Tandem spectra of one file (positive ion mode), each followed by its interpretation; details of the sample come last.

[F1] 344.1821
70.0655 = 1000 (C4H8N+),
72.0811 = 282 (C4H10N+),
84.0810 = 221 (C5H10N+),
86.0966 = 475 (C5H12N+),
89.0597 = 79 (C4H9O2+),
116.0706 = 154 (C5H10NO2+),
129.1024 = 53 (C6H13N2O+),
130.0864 = 88 (C6H12NO2+),
139.0867 = 49 (C7H11N2O+),
147.1133 = 43 (C6H15N2O2+),
167.0821 = 158 (C8H11N2O2+),
185.0923 = 822 (C8H13N2O3+),
186.1247 = 43 (C8H16N3O2+),
196.0752 = 40,
213.0519 = 40,
213.0877 = 158 (C9H13N2O4+),
229.1547 = 197 (C11H21N2O3+),
344.1832 = 90 (C15H26N3O6+ (precursor))
Result: [M+H]+ of C15H25N3O6; a weak lead is Asp-Pro-Ile, CCC(C)C(NC(=O)C1CCCN1C(=O)C(N)CC(=O)O)C(=O)O or something close to it. Estimated probability 0.52. Retention 1.8 min.
Structure candidates for C15H25N3O6 [M+H]+, most likely first: 24% Asp-Pro-Ile, CCC(C)C(NC(=O)C1CCCN1C(=O)C(N)CC(=O)O)C(=O)O; 16% Asp-Pro-Leu, CC(C)CC(NC(=O)C1CCCN1C(=O)C(N)CC(=O)O)C(=O)O; 60% something else

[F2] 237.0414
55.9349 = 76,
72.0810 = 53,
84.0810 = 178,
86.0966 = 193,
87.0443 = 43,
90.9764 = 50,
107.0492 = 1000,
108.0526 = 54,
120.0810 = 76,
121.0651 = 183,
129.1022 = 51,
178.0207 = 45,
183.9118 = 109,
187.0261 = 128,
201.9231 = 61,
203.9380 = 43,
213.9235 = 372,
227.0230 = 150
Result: By mass alone: 121.0651 C8H9O+, 120.0810 C8H10N+, 107.0492 C7H7O+. Retention 1.9 min.

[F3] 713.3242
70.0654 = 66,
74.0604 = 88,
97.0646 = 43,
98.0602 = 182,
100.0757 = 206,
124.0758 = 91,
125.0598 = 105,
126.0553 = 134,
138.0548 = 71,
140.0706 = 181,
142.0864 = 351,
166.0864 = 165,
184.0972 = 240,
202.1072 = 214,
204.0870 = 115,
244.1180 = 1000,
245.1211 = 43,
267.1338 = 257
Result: By mass alone: 142.0864 C7H12NO2+, 140.0706 C7H10NO2+, 126.0553 C6H8NO2+, 125.0598 C7H9O2+, 124.0758 C7H10NO+, 100.0757 C5H10NO+, 98.0602 C5H8NO+, 74.0604 C3H8NO+, 70.0654 C4H8N+. Retention 2.4 min.

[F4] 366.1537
70.0655 = 361 (C4H8N+),
72.0811 = 195 (C4H10N+),
84.0810 = 296 (C5H10N+),
86.0966 = 611 (C5H12N+),
110.0714 = 180,
120.0805 = 207 (C8H10N+),
122.0713 = 181,
123.0441 = 987 (C7H7O2+),
139.0390 = 155 (C7H7O3+),
149.0598 = 1000 (C9H9O2+),
161.0597 = 172 (C10H9O2+),
167.0705 = 169 (C9H11O3+),
181.0495 = 137 (C9H9O4+),
209.0817 = 185 (C11H13O4+),
221.0813 = 181 (C12H13O4+),
277.0856 = 120 (C18H13O3+ (H11NO4 lost)),
313.1060 = 349 (C18H17O5+ (2 H2O + NH3 lost)),
331.1175 = 138 (C18H19O6+ (H2O + NH3 lost))
Result: Ion formula probably C18H24NO7+. Estimated probability 0.89. Retention 2.7 min.

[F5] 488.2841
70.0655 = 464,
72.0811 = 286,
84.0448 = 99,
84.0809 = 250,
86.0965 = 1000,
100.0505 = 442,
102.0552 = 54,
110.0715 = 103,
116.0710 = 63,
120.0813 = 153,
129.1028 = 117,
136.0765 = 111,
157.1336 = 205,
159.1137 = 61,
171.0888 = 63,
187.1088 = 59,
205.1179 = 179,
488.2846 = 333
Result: By mass alone: 157.1336 C8H17N2O+, 136.0765 C8H10NO+, 129.1028 C6H13N2O+, 120.0813 C8H10N+, 116.0710 C5H10NO2+, 110.0715 C5H8N3+, 102.0552 C4H8NO2+, 100.0505 C3H6N3O+, 86.0965 C5H12N+, 84.0809 C5H10N+, 84.0448 C4H6NO+, 72.0811 C4H10N+, 70.0655 C4H8N+. Retention 2.8 min.

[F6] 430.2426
70.0655 = 144 (C4H8N+),
72.0812 = 134 (C4H10N+),
81.0702 = 99 (C6H9+),
84.0809 = 195 (C5H10N+),
86.0965 = 286 (C5H12N+),
102.0915 = 78 (C5H12NO+),
115.0391 = 114 (C5H7O3+),
116.0709 = 54 (C5H10NO2+),
120.0810 = 48 (C8H10N+),
123.1169 = 275 (C9H15+),
159.0661 = 264 (C7H11O4+),
176.0916 = 49 (C7H14NO4+),
216.1234 = 1000 (C10H18NO4+),
217.1263 = 45,
242.1385 = 46 (C12H20NO4+),
273.1228 = 51,
331.1680 = 108,
430.2454 = 335 (C21H36NO8+ (precursor))
Result: Ion formula probably C21H36NO8+. Estimated probability 0.58. Retention 3.1 min.
Structure candidates for C21H35NO8 [M+H]+, most likely first: 14% CC1(C)CC(OC(=O)CCCC(=O)O)CC(C)(C)N1CCOC(=O)CCCC(=O)O (in silico); 86% something else

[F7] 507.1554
70.0655 = 436 (C4H8N+),
72.0811 = 397 (C4H10N+),
74.0603 = 63 (C3H8NO+),
84.0809 = 266 (C5H10N+),
86.0966 = 1000 (C5H12N+),
110.0713 = 179,
114.0661 = 125,
120.0806 = 271 (C8H10N+),
121.0648 = 594 (C8H9O+),
130.0860 = 152 (C6H12NO2+),
136.0757 = 66 (C8H10NO+),
156.0767 = 70,
159.0591 = 62 (C6H11N2OS+),
183.0413 = 70 (C5H12O5P+),
184.0967 = 161 (C9H14NO3+),
261.1273 = 474,
409.1797 = 743 (C20H29N2O5S+ (H3PO4 lost)),
410.1815 = 73
Result: Ion C20H32N2O9PS+, likely [M+H]+ of C20H31N2O9PS; structure open. Estimated probability 0.82. Retention 3.1 min.
Structure candidates for C20H31N2O9PS [M+H]+, most likely first: 8% CC(C(=O)SCCNC(=O)CCNC(=O)C(O)C(C)(C)COP(=O)(O)O)c1ccc(O)cc1 (in silico); 3% CC(C)(COP(=O)(O)O)C(O)C(=O)NCCC(=O)NCCSC(=O)CCc1ccc(O)cc1 (in silico); 89% something else

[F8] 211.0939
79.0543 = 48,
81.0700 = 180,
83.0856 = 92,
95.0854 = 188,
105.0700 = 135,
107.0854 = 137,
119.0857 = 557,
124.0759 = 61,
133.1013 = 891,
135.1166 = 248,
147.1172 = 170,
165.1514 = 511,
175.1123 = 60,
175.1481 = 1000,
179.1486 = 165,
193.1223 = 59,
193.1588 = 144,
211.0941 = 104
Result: Composition C9H16NaO4+; not identified further. This ion alone may not settle the call. Much of the strong signal is not assigned to this ion. Retention 3.2 min.

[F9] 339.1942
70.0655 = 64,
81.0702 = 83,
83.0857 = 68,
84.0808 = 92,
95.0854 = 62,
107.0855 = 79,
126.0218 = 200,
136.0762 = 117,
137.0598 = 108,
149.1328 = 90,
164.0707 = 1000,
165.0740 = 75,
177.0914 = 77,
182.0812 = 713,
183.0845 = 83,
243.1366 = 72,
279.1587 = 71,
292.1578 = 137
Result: By mass alone: 149.1328 C11H17+, 136.0762 C8H10NO+, 107.0855 C8H11+, 95.0854 C7H11+, 84.0808 C5H10N+, 83.0857 C6H11+, 81.0702 C6H9+, 70.0655 C4H8N+. Retention 3.3 min.

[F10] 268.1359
107.0493 = 141 (C7H7O+),
133.0647 = 36,
147.0803 = 37,
148.0755 = 70 (C9H10NO+),
159.0802 = 33,
176.1070 = 110 (C11H14NO+ (C3H8OS lost)),
192.1385 = 107 (C12H18NO+ (C2H4OS lost)),
216.1388 = 103 (C14H18NO+ (H4OS lost)),
222.1125 = 89,
234.1490 = 1000 (C14H20NO2+ (H2S lost)),
235.1520 = 86
Result: Ion C14H22NO2S+, likely [M+H]+ of C14H21NO2S; structure open. Estimated probability 0.79. Retention 3.7 min.

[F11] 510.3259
81.0701 = 332 (C6H9+),
85.0286 = 225 (C4H5O2+),
93.0700 = 241 (C7H9+),
95.0856 = 245 (C7H11+),
97.1016 = 338 (C7H13+),
99.0805 = 370 (C6H11O+),
105.0700 = 210 (C8H9+),
107.0856 = 280 (C8H11+),
109.1015 = 259 (C8H13+),
125.0962 = 331 (C8H13O+),
151.1120 = 248 (C10H15O+),
173.1173 = 287 (C9H17O3+),
179.1430 = 238 (C12H19O+),
189.1124 = 441 (C9H17O4+),
195.1381 = 413 (C12H19O2+),
213.1487 = 246 (C12H21O3+),
277.2161 = 1000 (C18H29O2+),
295.2258 = 329
Result: Ion C24H48NO10+, likely [M+NH4]+ of C24H44O10; structure open. Estimated probability 0.88. Retention 4.0 min.

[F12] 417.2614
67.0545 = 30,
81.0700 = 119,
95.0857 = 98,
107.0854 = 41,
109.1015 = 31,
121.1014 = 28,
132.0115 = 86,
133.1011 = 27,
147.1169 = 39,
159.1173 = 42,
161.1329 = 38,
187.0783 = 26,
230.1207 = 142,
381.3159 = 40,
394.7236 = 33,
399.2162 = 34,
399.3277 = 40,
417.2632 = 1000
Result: By mass alone: 161.1329 C12H17+, 159.1173 C12H15+, 147.1169 C11H15+, 133.1011 C10H13+, 121.1014 C9H13+, 109.1015 C8H13+, 107.0854 C8H11+, 95.0857 C7H11+, 81.0700 C6H9+, 67.0545 C5H7+. Retention 4.6 min.

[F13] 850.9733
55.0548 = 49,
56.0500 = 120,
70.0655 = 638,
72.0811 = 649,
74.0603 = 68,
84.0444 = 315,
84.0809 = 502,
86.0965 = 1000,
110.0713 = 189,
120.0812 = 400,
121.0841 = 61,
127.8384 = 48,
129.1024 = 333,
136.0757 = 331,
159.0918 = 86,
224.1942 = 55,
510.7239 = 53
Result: By mass alone: 159.0918 C10H11N2+, 136.0757 C8H10NO+, 129.1024 C6H13N2O+, 120.0812 C8H10N+, 110.0713 C5H8N3+, 86.0965 C5H12N+, 84.0809 C5H10N+, 84.0444 C4H6NO+, 74.0603 C3H8NO+, 72.0811 C4H10N+, 70.0655 C4H8N+, 56.0500 C3H6N+. Retention 4.7 min.

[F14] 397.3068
67.0547 = 88 (C5H7+),
70.0653 = 586 (C4H8N+),
83.0857 = 106 (C6H11+),
87.0920 = 151 (C4H11N2+),
95.0858 = 106 (C7H11+),
107.0855 = 90 (C8H11+),
109.1009 = 125 (C8H13+),
121.1012 = 87 (C9H13+),
131.0858 = 138 (C10H11+),
135.1179 = 107 (C10H15+),
221.0814 = 331,
239.0915 = 530,
313.1641 = 193,
332.2591 = 128 (C21H34NO2+ (CH7NO2 lost)),
361.2858 = 153 (C22H37N2O2+ (2 H2O lost)),
379.2415 = 158,
379.2961 = 429 (C22H39N2O3+ (H2O lost)),
397.3051 = 1000 (C22H41N2O4+ (precursor))
Result: Composition C22H41N2O4+; not identified further. A better scan would help confirm this. Estimated probability 0.95. Retention 4.8 min.

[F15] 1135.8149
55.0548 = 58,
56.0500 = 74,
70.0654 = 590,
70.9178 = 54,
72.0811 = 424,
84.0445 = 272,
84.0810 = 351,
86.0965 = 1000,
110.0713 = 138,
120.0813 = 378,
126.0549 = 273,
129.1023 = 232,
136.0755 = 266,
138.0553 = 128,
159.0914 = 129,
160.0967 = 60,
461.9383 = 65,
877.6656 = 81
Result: By mass alone: 159.0914 C10H11N2+, 138.0553 C7H8NO2+, 129.1023 C6H13N2O+, 126.0549 C6H8NO2+, 120.0813 C8H10N+, 110.0713 C5H8N3+, 86.0965 C5H12N+, 84.0810 C5H10N+, 84.0445 C4H6NO+, 72.0811 C4H10N+, 70.0654 C4H8N+, 56.0500 C3H6N+, 55.0548 C4H7+. Retention 4.9 min.

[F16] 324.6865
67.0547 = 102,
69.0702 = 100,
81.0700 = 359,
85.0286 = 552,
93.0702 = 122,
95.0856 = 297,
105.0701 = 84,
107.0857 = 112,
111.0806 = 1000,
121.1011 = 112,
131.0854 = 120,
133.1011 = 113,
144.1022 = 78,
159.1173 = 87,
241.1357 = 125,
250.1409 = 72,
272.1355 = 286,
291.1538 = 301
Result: By mass alone: 121.1011 C9H13+, 111.0806 C7H11O+, 107.0857 C8H11+, 105.0701 C8H9+, 95.0856 C7H11+, 93.0702 C7H9+, 85.0286 C4H5O2+, 81.0700 C6H9+, 69.0702 C5H9+, 67.0547 C5H7+. Retention 4.9 min.

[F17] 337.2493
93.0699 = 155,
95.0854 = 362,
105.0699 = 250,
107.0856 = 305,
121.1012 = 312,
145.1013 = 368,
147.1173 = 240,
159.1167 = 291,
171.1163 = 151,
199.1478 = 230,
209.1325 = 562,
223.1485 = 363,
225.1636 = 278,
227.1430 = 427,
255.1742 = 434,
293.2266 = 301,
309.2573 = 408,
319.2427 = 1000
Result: By mass alone: 171.1163 C13H15+, 159.1167 C12H15+, 147.1173 C11H15+, 145.1013 C11H13+, 121.1012 C9H13+, 107.0856 C8H11+, 105.0699 C8H9+, 95.0854 C7H11+, 93.0699 C7H9+. Retention 5.4 min.

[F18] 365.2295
67.0545 = 22 (C5H7+),
72.0811 = 36,
74.8820 = 22,
81.0699 = 29 (C6H9+),
95.0857 = 38 (C7H11+),
347.2205 = 223 (C19H32NaO4+ (H2O lost)),
365.2298 = 1000 (C19H34NaO5+ (precursor))
Result: Ion formula probably C19H34NaO5+. Estimated probability 0.60. Retention 5.5 min.

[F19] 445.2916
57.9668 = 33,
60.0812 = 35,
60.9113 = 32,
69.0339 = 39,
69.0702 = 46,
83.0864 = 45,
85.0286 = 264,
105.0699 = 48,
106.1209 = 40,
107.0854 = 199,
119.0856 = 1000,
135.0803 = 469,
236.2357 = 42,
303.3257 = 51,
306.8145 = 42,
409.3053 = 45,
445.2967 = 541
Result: By mass alone: 119.0856 C9H11+, 107.0854 C8H11+, 85.0286 C4H5O2+. Tentative formulas, best first: C22H41N2O7+ 0.22; C25H42NaO5+ 0.16. Retention 5.6 min.

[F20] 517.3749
81.0701 = 57 (C6H9+),
93.0702 = 34,
107.0854 = 45 (C8H11+),
121.1008 = 49 (C9H13+),
133.1015 = 60 (C10H13+),
135.1169 = 51 (C10H15+),
136.1481 = 35,
137.9548 = 33,
147.1170 = 325 (C11H15+),
165.1269 = 84 (C11H17O+),
175.1118 = 63 (C12H15O+),
184.0733 = 68,
193.1218 = 47 (C12H17O2+),
211.1329 = 62 (C12H19O3+),
212.1523 = 33,
229.1436 = 1000 (C12H21O4+),
447.2371 = 49
Result: Ion C28H53O8+, likely [M+H]+ of C28H52O8; structure open. Estimated probability 0.78. Retention 5.7 min.

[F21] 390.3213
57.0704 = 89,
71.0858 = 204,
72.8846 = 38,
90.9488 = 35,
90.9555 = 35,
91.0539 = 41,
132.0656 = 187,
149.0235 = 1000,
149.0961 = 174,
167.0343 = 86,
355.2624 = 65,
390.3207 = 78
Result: Ion formula probably C21H44NO5+. Retention 5.8 min.

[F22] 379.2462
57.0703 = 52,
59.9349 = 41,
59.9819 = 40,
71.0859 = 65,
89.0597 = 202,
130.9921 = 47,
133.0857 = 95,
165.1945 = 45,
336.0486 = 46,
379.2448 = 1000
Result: By mass alone: 89.0597 C4H9O2+, 71.0859 C5H11+, 57.0703 C4H9+. Tentative formulas, best first: C22H35O5+ 0.12. Retention 6.3 min.

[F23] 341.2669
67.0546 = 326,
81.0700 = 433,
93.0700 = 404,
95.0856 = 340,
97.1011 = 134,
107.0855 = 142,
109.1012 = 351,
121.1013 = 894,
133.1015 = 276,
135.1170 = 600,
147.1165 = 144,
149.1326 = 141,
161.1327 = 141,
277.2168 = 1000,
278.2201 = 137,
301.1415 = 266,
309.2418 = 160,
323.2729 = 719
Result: Neutral losses: CH4O to 309.2418. By mass alone: 149.1326 C11H17+, 135.1170 C10H15+, 133.1015 C10H13+, 121.1013 C9H13+, 109.1012 C8H13+, 107.0855 C8H11+, 97.1011 C7H13+, 95.0856 C7H11+, 93.0700 C7H9+, 81.0700 C6H9+, 67.0546 C5H7+. Retention 6.7 min.

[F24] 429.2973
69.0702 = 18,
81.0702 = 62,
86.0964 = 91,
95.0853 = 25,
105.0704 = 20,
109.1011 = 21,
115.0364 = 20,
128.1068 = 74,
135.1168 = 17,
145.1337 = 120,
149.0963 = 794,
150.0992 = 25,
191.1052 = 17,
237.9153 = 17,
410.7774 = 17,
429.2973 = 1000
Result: By mass alone: 149.0963 C10H13O+, 145.1337 C7H17N2O+, 86.0964 C5H12N+, 81.0702 C6H9+. Tentative formulas, best first: C23H37N6O2+ 0.14. Retention 6.8 min.

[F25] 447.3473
69.0707 = 59 (C5H9+),
71.0858 = 64 (C5H11+),
74.0138 = 56,
81.0701 = 57 (C6H9+),
102.0671 = 61,
105.0702 = 84 (C8H9+),
110.0591 = 65,
121.0650 = 73 (C8H9O+),
149.0960 = 1000 (C10H13O+),
151.0755 = 126 (C9H11O2+),
407.2080 = 578
Result: Ion formula probably C28H47O4+. Estimated probability 0.69. Retention 7.0 min.
